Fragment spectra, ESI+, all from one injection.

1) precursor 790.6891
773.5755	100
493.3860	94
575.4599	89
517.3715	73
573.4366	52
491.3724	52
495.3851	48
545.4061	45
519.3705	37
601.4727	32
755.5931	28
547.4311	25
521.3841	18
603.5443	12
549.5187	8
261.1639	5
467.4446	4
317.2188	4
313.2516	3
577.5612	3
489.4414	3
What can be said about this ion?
Tentative composition C49H92NO6+. Some main peaks are unassigned, so the spectrum may be mixed. It comes off at 26.0 min.

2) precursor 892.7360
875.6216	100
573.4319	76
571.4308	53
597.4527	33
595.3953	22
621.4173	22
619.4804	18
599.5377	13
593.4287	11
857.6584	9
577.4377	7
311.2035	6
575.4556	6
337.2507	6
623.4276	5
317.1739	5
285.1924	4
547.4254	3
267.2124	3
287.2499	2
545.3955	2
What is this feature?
Tentative composition C57H98NO6+. Some main peaks are unassigned, so the spectrum may be mixed. It comes off at 26.0 min.

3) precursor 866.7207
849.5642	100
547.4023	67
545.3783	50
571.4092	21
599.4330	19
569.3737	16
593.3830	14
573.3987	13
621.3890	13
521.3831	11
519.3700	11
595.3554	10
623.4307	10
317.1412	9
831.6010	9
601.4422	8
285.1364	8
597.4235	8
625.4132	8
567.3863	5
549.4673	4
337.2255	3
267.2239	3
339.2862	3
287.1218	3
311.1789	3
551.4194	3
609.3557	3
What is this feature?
Tentative composition C55H96NO6+. It comes off at 26.0 min.

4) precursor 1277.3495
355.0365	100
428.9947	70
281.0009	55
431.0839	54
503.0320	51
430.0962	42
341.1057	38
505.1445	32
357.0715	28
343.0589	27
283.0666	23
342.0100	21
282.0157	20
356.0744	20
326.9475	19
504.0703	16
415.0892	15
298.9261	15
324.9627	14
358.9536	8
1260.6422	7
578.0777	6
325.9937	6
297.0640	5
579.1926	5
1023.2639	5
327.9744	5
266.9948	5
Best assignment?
Reads as siloxane background ion. This scan alone may not settle the call. Confidence 0.93. It comes off at 26.0 min.

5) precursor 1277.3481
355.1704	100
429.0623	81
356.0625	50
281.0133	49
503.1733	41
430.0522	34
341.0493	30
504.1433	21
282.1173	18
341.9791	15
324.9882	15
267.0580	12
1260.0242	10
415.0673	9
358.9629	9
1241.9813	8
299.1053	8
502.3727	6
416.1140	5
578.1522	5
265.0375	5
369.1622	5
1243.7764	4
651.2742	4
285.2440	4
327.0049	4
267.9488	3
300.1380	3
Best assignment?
Reads as siloxane background ion. This scan alone may not settle the call. Confidence 0.93. It comes off at 26.1 min.

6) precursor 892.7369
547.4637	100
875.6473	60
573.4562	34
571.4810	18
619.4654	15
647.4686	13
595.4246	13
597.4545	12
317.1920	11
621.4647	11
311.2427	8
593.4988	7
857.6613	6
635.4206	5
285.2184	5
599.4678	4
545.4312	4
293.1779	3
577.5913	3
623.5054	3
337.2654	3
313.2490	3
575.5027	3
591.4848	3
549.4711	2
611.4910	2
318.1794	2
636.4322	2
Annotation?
Tentative composition C57H98NO6+. It comes off at 26.1 min.

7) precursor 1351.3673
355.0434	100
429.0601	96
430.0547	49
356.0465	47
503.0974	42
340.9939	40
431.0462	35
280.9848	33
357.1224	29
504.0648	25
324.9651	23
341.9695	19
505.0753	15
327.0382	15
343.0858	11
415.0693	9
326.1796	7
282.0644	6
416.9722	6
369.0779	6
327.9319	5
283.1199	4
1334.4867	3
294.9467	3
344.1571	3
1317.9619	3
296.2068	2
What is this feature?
Reads as siloxane background ion. This scan alone may not settle the call. Confidence 0.93. It comes off at 26.2 min.

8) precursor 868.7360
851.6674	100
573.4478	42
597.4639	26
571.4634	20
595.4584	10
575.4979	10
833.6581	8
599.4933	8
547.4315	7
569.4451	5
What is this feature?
Tentative composition C55H98NO6+. Some main peaks are unassigned, so the spectrum may be mixed. It comes off at 26.3 min.

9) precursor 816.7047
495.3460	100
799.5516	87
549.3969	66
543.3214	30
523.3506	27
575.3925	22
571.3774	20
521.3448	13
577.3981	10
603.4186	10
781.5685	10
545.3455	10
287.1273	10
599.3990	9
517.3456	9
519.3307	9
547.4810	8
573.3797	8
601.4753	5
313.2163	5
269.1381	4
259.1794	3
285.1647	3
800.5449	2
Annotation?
Tentative composition C51H94NO6+. Some main peaks are unassigned, so the spectrum may be mixed. It comes off at 26.3 min.

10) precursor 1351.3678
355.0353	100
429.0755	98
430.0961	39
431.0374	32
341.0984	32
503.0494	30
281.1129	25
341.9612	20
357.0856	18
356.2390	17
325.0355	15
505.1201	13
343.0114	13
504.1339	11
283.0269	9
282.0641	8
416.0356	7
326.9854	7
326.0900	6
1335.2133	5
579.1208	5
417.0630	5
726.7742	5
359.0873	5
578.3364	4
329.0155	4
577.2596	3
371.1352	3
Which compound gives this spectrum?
Reads as siloxane background ion. This scan alone may not settle the call. Confidence 0.93. It comes off at 26.3 min.

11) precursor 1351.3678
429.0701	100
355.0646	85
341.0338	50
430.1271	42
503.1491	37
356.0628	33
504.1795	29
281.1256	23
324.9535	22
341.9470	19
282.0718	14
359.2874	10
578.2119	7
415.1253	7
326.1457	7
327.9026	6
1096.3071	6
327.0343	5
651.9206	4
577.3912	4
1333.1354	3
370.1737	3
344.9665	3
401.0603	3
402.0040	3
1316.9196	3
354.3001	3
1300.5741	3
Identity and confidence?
Reads as siloxane background ion. This scan alone may not settle the call. Confidence 0.93. It comes off at 26.3 min.

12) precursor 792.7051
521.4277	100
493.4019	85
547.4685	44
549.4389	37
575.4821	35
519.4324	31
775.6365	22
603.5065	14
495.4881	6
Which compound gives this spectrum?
Tentative composition C49H94NO6+. Some main peaks are unassigned, so the spectrum may be mixed. It comes off at 26.4 min.

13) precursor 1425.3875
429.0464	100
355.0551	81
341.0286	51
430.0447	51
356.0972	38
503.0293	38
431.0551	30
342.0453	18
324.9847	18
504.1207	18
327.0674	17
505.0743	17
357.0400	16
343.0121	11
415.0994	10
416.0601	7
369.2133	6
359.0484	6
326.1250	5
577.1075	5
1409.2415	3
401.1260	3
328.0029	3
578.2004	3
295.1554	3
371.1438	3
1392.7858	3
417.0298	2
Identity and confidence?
Reads as siloxane background ion. This scan alone may not settle the call. Confidence 0.93. It comes off at 26.5 min.

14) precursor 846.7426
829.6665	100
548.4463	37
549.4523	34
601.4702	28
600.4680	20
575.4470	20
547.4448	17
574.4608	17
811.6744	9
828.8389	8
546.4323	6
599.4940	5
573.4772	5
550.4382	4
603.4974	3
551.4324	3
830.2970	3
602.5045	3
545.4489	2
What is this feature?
Tentative composition C53H98NO6+. What was isolated is the M+2 isotope of that ion. It comes off at 26.5 min.

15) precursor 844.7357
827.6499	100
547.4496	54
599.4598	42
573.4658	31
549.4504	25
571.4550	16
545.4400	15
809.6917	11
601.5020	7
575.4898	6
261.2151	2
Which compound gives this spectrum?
Tentative composition C53H98NO6+. Some main peaks are unassigned, so the spectrum may be mixed. It comes off at 26.6 min.

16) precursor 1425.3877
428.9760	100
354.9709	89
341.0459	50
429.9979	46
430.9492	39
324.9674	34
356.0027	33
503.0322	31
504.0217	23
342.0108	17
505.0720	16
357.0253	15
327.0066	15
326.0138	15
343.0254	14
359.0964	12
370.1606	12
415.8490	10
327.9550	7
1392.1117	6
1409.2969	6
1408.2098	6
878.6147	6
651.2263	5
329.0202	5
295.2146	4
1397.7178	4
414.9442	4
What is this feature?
Reads as siloxane background ion. This scan alone may not settle the call. Confidence 0.93. It comes off at 26.6 min.

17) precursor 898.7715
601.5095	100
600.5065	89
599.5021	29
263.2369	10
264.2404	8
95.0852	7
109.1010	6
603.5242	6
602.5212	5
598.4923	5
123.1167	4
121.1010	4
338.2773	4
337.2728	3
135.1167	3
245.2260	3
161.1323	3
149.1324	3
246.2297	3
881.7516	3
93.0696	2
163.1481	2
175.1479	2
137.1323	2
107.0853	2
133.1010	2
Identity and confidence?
The ion is C57H102NO6+. What was isolated is the M+2 isotope of that ion. It comes off at 26.6 min.

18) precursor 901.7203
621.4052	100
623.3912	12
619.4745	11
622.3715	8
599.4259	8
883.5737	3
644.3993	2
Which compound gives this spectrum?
The ion is C57H98NaO6+. This scan alone may not settle the call. It comes off at 26.6 min.

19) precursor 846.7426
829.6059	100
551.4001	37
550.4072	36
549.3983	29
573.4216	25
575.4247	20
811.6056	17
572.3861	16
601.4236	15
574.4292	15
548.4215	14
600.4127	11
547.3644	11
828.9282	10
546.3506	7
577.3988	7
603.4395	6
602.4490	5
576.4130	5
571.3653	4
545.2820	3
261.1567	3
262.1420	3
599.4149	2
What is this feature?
The ion is C53H98NO6+. What was isolated is the M+2 isotope of that ion. It comes off at 26.7 min.

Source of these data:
Instrument: LTQ Velos ETD
This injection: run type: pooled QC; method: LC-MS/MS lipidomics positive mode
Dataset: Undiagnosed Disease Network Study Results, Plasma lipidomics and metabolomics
